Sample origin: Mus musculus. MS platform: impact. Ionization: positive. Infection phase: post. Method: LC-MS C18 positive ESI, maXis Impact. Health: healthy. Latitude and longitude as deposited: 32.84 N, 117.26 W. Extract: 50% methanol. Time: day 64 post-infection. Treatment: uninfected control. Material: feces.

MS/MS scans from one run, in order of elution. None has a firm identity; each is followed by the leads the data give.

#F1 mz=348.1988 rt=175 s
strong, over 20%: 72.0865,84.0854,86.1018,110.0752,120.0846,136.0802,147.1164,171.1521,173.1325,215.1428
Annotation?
No confident match or formula.

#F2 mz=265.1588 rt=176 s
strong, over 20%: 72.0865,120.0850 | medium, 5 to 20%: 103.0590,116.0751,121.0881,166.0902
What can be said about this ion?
Ion C14H21N2O3+, likely [M+H]+ of C14H20N2O3; structure open. Much of the strong signal is not assigned to this ion.

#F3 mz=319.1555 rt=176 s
strong, over 20%: 86.1016,159.1169,231.0797 [C12H11N2O3+],259.1215 [C13H15N4O2+],277.1324 [C13H17N4O3+],302.1270 [C14H16N5O3+] | medium, 5 to 20%: 110.0752,173.1324,278.1354,284.1148 [C14H14N5O2+]
Which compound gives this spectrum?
Best ion formula, uncertain: C14H19N6O3+. This scan alone may not settle the call. Confidence 0.54.

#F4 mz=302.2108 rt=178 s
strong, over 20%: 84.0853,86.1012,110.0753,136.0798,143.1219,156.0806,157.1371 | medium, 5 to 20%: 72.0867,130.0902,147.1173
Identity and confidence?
Best ion formula, uncertain: C14H28N3O4+. This scan alone may not settle the call. Much of the strong signal is not assigned to this ion.

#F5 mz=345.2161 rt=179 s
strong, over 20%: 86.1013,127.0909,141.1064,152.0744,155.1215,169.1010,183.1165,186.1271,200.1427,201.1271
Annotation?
Ion formula C15H29N4O5+; adduct and structure open. This scan alone may not settle the call. Much of the strong signal is not assigned to this ion.

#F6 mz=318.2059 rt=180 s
strong, over 20%: 86.1015,102.0962,159.1168 [C12H15+],173.1323 [C13H17+] | medium, 5 to 20%: 72.0866,114.0959,123.1204,128.1110,143.1219,277.1324
Best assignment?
Best ion formula, uncertain: C14H28N3O5+. This scan alone may not settle the call. Confidence 0.55.

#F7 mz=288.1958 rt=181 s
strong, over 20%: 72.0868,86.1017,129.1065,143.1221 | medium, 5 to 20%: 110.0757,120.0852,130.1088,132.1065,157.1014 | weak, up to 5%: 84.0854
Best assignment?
Best ion formula, uncertain: C13H26N3O4+. This scan alone may not settle the call. Much of the strong signal is not assigned to this ion.

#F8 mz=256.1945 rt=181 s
strong, over 20%: 220.1729 [C14H22NO+],238.1836 [C14H24NO2+],256.1939 [C14H26NO3+ precursor] | medium, 5 to 20%: 110.0755,120.0857,225.0584,239.1884 | weak, up to 5%: 84.0863,108.0857,221.1758
Best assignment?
Ion C14H26NO3+, likely [M+H]+ of C14H25NO3; structure open. This scan alone may not settle the call. Confidence 0.77.
